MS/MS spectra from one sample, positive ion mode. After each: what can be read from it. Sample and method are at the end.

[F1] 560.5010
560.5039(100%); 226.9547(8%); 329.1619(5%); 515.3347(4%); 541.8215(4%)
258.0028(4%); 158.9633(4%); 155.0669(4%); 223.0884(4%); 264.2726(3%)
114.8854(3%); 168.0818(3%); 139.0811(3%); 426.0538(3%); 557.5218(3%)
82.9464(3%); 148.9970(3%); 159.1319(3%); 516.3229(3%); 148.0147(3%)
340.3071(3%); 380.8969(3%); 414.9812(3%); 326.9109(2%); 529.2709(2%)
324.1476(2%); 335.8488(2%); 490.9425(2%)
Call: Tentative composition C36H66NO3+. This scan alone may not settle the call. It comes off at 9.8 min.

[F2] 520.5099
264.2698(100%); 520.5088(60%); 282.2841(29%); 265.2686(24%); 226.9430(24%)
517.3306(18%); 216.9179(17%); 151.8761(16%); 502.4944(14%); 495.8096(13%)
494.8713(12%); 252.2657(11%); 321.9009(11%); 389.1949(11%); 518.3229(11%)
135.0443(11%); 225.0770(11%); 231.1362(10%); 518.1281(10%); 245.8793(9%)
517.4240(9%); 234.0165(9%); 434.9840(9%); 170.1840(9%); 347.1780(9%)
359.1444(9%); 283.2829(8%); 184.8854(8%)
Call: Ion formula C34H66NO2+; adduct and structure open. It comes off at 9.8 min.

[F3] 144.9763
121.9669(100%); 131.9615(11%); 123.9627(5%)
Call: Likely inorganic or metal-containing ion. (p = 0.80). It comes off at 9.8 min.

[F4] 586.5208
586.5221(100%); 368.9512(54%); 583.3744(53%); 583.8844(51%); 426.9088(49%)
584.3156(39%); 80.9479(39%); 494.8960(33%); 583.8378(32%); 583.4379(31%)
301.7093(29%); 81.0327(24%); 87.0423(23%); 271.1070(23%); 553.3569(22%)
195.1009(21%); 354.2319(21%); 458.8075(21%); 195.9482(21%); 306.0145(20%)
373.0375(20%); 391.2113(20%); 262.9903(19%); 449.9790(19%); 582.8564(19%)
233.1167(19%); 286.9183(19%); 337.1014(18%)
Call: Ion formula C36H69NNaO3+; adduct and structure open. Another ion of the same compound would help confirm this. Some main peaks are unassigned, so the spectrum may be mixed. It comes off at 9.8 min.

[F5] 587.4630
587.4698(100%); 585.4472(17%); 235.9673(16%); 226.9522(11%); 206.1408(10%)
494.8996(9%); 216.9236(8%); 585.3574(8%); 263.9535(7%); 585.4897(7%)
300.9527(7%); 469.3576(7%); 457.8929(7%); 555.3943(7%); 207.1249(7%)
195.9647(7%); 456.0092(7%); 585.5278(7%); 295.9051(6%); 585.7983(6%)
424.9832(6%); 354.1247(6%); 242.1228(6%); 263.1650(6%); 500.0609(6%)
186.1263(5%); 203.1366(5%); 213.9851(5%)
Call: Tentative composition C37H63O5+. This scan alone may not settle the call. It comes off at 9.8 min.

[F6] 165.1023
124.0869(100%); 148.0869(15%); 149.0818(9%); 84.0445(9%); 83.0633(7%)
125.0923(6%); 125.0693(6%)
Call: Tentative composition C9H13N2O+. Another ion of the same compound would help confirm this. It comes off at 9.9 min.

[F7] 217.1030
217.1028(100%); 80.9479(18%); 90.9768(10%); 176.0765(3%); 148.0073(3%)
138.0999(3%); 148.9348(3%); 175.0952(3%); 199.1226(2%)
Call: Likely inorganic or metal-containing ion. (p = 0.80). It comes off at 9.9 min.

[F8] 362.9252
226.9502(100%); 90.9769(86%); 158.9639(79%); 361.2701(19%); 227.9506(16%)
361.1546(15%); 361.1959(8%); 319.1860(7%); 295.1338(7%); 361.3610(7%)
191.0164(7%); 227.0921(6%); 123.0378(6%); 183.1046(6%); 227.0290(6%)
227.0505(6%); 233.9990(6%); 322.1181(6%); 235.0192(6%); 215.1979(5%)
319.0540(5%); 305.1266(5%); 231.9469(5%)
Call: Likely inorganic or metal-containing ion. (p = 0.80). It comes off at 9.9 min.

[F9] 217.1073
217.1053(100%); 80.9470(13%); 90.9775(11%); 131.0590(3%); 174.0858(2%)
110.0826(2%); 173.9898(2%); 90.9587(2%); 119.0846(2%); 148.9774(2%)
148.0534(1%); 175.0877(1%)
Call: Likely inorganic or metal-containing ion. This scan alone may not settle the call. (p = 0.72). It comes off at 9.9 min.

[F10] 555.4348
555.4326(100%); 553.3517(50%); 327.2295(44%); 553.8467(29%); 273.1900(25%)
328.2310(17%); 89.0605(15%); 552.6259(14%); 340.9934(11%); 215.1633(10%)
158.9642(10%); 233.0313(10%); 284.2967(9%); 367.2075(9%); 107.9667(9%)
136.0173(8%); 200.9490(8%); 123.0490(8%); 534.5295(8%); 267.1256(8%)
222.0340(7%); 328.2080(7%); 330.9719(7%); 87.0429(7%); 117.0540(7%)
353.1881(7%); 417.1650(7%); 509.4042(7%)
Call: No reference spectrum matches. No formula scored well. Small ions: 117.0540 C5H9O3+, 89.0605 C4H9O2+, 87.0429 C4H7O2+. Commonly read as 89.0605 (polyethylene glycol unit), though other structures fit. It comes off at 10.0 min.

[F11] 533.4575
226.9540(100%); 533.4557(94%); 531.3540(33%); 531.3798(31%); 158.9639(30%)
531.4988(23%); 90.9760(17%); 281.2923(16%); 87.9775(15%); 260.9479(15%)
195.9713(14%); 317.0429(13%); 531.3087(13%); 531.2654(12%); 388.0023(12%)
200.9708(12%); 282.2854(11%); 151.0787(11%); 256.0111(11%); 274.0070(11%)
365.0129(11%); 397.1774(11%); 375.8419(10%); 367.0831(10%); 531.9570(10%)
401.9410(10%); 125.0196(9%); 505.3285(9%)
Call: Ion formula C32H62NaO4+; adduct and structure open. Another ion of the same compound would help confirm this. Some main peaks are unassigned, so the spectrum may be mixed. It comes off at 10.0 min.

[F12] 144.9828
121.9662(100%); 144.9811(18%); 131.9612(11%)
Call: Tentative composition C5H2N2NaS+. The call may need more than this one scan. Some main peaks are unassigned, so the spectrum may be mixed. It comes off at 10.0 min.

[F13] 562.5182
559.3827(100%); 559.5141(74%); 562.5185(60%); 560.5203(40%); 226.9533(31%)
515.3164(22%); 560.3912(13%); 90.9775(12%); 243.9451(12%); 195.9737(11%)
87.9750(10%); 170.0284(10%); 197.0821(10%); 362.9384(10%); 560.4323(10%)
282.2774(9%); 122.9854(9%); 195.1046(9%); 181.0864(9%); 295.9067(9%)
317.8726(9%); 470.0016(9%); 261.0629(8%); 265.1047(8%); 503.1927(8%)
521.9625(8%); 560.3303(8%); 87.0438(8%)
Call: Tentative composition C36H68NO3+. This scan alone may not settle the call. It comes off at 10.0 min.

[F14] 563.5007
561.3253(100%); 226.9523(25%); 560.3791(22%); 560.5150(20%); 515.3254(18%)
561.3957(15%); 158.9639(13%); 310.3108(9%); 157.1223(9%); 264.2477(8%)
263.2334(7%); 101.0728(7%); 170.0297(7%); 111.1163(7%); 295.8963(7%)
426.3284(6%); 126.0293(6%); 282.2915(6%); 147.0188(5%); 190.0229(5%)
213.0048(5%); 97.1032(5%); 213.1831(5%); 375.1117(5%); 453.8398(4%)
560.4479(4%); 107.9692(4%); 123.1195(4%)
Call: Tentative composition C36H67O4+. This scan alone may not settle the call. Some main peaks are unassigned, so the spectrum may be mixed. It comes off at 10.1 min.

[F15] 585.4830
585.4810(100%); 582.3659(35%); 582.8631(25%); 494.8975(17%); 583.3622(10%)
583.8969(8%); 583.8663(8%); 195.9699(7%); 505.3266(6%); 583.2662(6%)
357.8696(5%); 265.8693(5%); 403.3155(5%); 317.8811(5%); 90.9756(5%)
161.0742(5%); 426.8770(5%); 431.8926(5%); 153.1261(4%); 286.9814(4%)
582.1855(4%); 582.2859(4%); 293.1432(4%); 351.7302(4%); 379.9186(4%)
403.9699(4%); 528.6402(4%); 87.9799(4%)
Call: Tentative composition C36H66NaO4+. This scan alone may not settle the call. It comes off at 10.1 min.

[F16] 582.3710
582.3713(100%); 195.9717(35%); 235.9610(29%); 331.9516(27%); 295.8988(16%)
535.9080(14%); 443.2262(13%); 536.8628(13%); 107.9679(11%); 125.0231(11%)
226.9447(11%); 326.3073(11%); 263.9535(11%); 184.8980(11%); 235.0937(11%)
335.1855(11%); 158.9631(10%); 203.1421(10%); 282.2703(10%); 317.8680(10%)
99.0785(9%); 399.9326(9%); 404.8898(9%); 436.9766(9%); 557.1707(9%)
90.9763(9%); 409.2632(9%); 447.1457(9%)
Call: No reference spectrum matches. No formula scored well. It comes off at 10.1 min.

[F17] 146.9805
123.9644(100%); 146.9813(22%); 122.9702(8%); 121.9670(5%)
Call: Likely inorganic or metal-containing ion. (p = 0.80). It comes off at 10.1 min.

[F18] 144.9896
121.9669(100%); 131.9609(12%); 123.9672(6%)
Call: Likely inorganic or metal-containing ion. (p = 0.80). It comes off at 10.1 min.

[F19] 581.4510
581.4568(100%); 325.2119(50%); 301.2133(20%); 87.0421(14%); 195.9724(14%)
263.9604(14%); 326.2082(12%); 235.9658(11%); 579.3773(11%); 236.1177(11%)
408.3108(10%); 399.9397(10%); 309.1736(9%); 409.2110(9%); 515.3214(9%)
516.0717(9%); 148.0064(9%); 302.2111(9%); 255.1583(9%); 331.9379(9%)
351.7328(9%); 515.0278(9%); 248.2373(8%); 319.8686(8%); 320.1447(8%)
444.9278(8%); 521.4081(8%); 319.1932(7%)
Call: Tentative composition C36H62NaO4+. This scan alone may not settle the call. It comes off at 10.2 min.

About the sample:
Organism: Homo sapiens
MS platform: impact
Material: feces
Clinical group: healthy
Method: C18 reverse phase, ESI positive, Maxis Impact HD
Extract: ethanol-water (9:1)
Time: day 12
Data set: Malawi Legume Study
